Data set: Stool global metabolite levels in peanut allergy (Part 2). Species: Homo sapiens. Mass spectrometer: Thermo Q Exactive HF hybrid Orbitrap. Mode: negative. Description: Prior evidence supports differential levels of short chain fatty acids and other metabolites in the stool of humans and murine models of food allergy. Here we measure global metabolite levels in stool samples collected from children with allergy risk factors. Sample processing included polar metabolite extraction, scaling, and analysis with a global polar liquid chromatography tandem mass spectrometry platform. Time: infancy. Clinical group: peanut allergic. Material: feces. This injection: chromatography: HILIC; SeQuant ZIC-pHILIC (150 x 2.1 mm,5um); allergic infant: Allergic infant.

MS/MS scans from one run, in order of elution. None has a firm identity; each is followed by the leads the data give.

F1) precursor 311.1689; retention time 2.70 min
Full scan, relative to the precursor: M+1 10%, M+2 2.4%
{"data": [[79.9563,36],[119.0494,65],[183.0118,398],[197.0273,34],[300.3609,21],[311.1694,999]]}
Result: Likely C11-LAS, CCCCCCC(CCCC)c1ccc(S(=O)(=O)O)cc1 or a close isomer (C17H28O3S, [M-H]-). Class: Benzene and substituted derivatives. (p = 0.74).
Peaks:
  311.1694 C17H27O3S- (precursor)
  197.0273 C9H9O3S-
  183.0118 C8H7O3S-
Ranked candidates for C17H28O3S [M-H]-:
  4-undecan-4-ylbenzenesulfonic acid, CCCCCCCC(CCC)c1ccc(S(=O)(=O)O)cc1 (in silico): 0.09
  4-undecan-3-ylbenzenesulfonic acid, CCCCCCCCC(CC)c1ccc(S(=O)(=O)O)cc1: 0.07
  C11-LAS, CCCCCCC(CCCC)c1ccc(S(=O)(=O)O)cc1: 0.06
  something else: 0.78

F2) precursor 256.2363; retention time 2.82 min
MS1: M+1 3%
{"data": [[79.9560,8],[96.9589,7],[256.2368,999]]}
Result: Best ion formula, uncertain: C16H31O2-. What was isolated is the M+1 isotope of that ion.

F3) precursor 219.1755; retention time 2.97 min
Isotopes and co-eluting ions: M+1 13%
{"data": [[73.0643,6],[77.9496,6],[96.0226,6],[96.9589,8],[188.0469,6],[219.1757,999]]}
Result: Best ion formula, uncertain: C15H23O-.

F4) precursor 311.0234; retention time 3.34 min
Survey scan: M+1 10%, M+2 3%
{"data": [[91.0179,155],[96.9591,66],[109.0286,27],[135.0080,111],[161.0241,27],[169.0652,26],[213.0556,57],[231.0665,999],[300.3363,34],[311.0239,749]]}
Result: Best ion formula, uncertain: C13H11O7S-. (p = 0.66).
Peaks:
  311.0239 C13H11O7S- (precursor)
  231.0665 C13H11O4- (SO3 lost)
  213.0556 C13H9O3- (H2O4S lost)

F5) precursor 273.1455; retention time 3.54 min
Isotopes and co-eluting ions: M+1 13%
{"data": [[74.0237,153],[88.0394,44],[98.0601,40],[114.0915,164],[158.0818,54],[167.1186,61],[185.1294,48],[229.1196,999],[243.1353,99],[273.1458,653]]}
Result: Best ion formula, uncertain: C12H21N2O5-. Class: Carboxylic acids and derivatives. (p = 0.52).
Peaks:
  273.1458 C12H21N2O5- (precursor)
  243.1353 C11H19N2O4- (CH2O lost)
  229.1196 C10H17N2O4- (C2H4O lost)
  185.1294 C9H17N2O2- (C3H4O3 lost)
  167.1186 C9H15N2O-
  158.0818 C7H12NO3-
Ranked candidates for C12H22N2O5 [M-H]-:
  2-(6-acetamidohexanoylamino)-3-hydroxybutanoic acid, CC(=O)NCCCCCC(=O)NC(C(=O)O)C(C)O: 0.15
  something else: 0.85

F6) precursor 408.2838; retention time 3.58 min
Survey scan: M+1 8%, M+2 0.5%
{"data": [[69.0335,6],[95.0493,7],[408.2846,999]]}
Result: The ion is C24H39O5-. What was isolated is the M+1 isotope of that ion.

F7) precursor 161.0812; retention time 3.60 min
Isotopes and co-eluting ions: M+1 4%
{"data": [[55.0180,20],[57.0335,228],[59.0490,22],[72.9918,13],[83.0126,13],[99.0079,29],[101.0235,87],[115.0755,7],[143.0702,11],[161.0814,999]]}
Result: Best ion formula, uncertain: C7H13O4-.

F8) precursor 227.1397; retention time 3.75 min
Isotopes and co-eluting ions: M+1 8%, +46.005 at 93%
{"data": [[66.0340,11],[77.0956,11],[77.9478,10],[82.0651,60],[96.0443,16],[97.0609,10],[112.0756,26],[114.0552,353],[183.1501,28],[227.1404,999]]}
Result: Best ion formula, uncertain: C11H19N2O3-. Possibly formed in the source.
